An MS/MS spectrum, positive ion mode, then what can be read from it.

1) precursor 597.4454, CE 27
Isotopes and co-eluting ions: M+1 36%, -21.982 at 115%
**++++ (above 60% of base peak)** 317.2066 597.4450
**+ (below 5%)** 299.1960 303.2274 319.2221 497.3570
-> Best ion formula, uncertain: C36H62NaO5+. Another ion of the same compound would help confirm this. Observed at 587 s.

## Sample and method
Sample origin: Helicoverpa armigera
Instrument: Thermo Fusion Tribrid Orbitrap
Sample metadata: material: whole larvae; medium: artificial diet; time: mid response (12-24 h); treatment: artificial diet with rCanPI-7 protease inhibitor; method: positive mode; sample source: Mid
Project: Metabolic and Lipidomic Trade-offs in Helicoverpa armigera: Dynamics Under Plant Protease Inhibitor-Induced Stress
